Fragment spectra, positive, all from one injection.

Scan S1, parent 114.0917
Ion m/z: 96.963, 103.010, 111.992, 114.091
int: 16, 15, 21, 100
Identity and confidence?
Best ion formula, uncertain: C6H12NO+. It comes off at 3.0 min.

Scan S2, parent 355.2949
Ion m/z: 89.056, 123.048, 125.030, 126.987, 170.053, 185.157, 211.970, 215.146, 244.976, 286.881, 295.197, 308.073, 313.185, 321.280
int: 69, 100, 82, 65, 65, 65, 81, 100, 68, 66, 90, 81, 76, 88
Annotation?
Best ion formula, uncertain: C20H39N2O3+. A better scan would help confirm this. Much of the strong signal is not assigned to this ion. It comes off at 5.0 min.

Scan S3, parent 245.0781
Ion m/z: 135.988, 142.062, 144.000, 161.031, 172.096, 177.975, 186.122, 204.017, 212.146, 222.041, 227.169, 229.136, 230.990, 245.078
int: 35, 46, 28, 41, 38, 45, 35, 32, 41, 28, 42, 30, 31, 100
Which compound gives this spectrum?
Best ion formula, uncertain: C12H14NaO4+. Another ion of the same compound would help confirm this. Much of the strong signal is not assigned to this ion. It comes off at 4.8 min.

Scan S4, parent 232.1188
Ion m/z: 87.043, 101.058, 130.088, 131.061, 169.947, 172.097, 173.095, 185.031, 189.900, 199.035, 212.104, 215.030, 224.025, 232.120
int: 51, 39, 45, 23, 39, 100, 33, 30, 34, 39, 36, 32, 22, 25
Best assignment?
Best ion formula, uncertain: C10H18NO5+. Much of the strong signal is not assigned to this ion. It comes off at 3.7 min.

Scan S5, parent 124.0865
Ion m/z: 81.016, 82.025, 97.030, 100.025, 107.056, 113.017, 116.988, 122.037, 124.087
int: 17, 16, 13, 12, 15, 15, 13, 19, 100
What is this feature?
Best ion formula, uncertain: C6H10N3+. A better scan would help confirm this. It comes off at 4.3 min.

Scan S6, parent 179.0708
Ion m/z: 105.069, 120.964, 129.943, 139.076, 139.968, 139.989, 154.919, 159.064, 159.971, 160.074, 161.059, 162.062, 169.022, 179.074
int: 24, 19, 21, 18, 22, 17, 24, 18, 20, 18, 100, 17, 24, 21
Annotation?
C10H11O3+; most likely C10H10O3 as [M+H]+. No structure assigned. Much of the strong signal is not assigned to this ion. It comes off at 3.0 min.

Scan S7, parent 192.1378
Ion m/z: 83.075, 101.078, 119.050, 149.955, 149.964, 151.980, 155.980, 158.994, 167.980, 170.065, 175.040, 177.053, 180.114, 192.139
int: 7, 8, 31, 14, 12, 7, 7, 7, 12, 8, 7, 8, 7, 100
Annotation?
The ion is C12H18NO+. A better scan would help confirm this. It comes off at 5.0 min.

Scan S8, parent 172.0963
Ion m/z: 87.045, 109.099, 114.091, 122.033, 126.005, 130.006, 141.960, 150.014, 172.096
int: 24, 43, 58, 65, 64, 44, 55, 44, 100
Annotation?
Best ion formula, uncertain: C8H14NO3+. May be an in-source fragment. It comes off at 3.1 min.

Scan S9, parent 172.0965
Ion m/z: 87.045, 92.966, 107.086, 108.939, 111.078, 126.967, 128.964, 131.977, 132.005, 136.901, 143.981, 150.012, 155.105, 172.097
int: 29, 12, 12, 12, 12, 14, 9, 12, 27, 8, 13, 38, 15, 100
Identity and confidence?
Best ion formula, uncertain: C8H14NO3+. A better scan would help confirm this. It comes off at 2.6 min.

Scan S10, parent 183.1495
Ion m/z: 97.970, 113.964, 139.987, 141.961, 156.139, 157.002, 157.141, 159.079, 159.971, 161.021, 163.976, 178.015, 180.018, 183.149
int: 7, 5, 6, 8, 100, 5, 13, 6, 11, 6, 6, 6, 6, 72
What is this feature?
C10H19N2O+; most likely C10H18N2O as [M+H]+. No structure assigned. A better scan would help confirm this. It comes off at 3.3 min.
Peak assignments: 156.139: C9H18NO+ (loss of HCN) | 183.149: C10H19N2O+ precursor

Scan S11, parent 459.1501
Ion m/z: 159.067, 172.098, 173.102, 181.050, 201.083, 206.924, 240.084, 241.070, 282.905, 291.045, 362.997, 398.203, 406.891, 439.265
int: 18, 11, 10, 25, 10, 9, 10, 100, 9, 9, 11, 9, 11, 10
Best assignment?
Best ion formula, uncertain: C18H28NaO12+. Another ion of the same compound would help confirm this. It comes off at 3.0 min.
Peak assignments: 159.067: C7H11O4+ | 181.050: C9H9O4+

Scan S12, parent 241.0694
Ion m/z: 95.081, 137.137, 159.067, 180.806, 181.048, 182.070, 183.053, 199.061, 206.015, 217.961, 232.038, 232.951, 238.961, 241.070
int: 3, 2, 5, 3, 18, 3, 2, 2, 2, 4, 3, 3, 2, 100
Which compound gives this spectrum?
Tentatively triacetin, CC(=O)OCC(COC(C)=O)OC(C)=O (C9H14O6, [M+Na]+). It comes off at 3.0 min.

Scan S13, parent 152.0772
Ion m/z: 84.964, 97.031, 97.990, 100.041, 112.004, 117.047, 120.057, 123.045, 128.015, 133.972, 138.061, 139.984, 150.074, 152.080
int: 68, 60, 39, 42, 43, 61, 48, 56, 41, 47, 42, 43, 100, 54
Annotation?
Unknown. It comes off at 4.9 min.

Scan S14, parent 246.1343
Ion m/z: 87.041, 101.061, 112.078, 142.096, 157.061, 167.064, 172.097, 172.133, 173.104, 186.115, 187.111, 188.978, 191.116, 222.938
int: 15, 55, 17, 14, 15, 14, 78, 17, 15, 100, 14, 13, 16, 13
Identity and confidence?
C11H20NO5+; most likely C11H19NO5 as [M+H]+. No structure assigned. It comes off at 3.0 min.

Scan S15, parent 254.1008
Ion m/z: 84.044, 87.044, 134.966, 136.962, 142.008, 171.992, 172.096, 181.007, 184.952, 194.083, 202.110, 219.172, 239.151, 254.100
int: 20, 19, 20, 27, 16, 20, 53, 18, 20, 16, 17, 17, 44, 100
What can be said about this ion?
Best ion formula, uncertain: C10H17NNaO5+. Another ion of the same compound would help confirm this. Much of the strong signal is not assigned to this ion. It comes off at 3.9 min.

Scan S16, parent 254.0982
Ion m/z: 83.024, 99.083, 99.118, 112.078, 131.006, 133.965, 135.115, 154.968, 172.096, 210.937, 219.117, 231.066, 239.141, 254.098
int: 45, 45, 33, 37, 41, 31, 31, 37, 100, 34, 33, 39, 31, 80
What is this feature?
By mass alone: 99.118 C7H15+. It comes off at 5.2 min.

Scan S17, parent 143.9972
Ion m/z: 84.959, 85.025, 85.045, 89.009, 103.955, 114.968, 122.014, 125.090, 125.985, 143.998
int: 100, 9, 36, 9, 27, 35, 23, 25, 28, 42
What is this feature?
Likely inorganic or metal-containing ion. A better scan would help confirm this. It comes off at 5.0 min.

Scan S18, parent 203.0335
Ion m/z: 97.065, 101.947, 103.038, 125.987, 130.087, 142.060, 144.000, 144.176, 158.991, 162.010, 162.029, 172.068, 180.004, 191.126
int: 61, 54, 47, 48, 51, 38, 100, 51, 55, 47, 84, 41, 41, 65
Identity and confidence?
Unassigned. It comes off at 2.5 min.

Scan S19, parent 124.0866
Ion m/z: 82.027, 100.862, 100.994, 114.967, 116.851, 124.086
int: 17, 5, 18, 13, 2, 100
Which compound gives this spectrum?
The ion is C6H10N3+. A better scan would help confirm this. It comes off at 4.9 min.

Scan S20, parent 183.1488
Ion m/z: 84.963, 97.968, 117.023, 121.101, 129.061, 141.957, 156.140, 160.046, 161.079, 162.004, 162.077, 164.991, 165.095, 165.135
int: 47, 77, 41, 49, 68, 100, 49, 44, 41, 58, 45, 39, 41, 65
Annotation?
Best ion formula, uncertain: C10H19N2O+. A better scan would help confirm this. Much of the strong signal is not assigned to this ion. It comes off at 4.4 min.

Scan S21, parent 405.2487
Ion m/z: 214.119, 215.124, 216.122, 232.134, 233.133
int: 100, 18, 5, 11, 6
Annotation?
The ion is C20H37O8+. Class: Fatty Acyls. A better scan would help confirm this. It comes off at 4.3 min.

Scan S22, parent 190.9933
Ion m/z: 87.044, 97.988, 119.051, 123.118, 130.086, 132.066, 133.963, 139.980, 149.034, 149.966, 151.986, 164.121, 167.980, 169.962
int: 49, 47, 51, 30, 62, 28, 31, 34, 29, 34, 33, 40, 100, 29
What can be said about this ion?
No confident match or formula. It comes off at 4.3 min.

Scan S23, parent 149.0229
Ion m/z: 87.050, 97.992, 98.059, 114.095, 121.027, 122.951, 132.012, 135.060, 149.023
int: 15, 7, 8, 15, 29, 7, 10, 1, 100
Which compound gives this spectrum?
Best ion formula, uncertain: C8H5O3+. A better scan would help confirm this. It comes off at 4.8 min.

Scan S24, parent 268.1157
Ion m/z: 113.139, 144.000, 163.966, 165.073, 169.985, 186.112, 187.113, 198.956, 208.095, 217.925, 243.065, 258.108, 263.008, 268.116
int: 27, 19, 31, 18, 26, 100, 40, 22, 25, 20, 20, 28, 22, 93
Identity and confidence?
Best ion formula, uncertain: C11H19NNaO5+. Another ion of the same compound would help confirm this. Much of the strong signal is not assigned to this ion. It comes off at 2.8 min.

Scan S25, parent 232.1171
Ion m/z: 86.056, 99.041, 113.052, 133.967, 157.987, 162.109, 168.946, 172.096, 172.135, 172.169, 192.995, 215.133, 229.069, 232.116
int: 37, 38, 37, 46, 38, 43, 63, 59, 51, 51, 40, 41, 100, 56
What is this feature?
Best ion formula, uncertain: C10H18NO5+. The call may need more than this one scan. Much of the strong signal is not assigned to this ion. It comes off at 5.2 min.

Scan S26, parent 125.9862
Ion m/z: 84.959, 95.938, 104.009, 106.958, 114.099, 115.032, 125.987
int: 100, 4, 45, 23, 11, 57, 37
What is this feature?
Reads as calcium adduct ion (CaC3H4NO2+). A better scan would help confirm this. It comes off at 3.4 min.

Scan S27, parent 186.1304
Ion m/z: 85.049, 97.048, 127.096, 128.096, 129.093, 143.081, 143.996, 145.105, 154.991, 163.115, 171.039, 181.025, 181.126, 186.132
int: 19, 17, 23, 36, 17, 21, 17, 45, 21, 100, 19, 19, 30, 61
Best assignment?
Unassigned. It comes off at 3.6 min.

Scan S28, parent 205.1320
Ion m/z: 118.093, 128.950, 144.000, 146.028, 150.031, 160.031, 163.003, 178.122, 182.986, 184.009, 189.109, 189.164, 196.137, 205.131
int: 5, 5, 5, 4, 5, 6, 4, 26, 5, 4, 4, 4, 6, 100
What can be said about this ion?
The ion is C10H18N2NaO+. Another ion of the same compound would help confirm this. It comes off at 3.4 min.

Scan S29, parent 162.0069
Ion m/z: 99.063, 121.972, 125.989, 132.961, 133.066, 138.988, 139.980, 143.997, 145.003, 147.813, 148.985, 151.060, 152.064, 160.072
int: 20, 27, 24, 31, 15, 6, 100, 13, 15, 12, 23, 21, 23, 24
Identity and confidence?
Precursor loses H2O to 143.997. It comes off at 4.1 min.

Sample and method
Organism: Pan troglodytes
MS platform: maXis
Preparation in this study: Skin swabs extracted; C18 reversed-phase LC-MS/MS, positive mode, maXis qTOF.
Material: skin swab
Method: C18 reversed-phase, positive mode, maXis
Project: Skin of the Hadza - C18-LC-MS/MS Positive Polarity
Keywords: food, honey, plants, environment
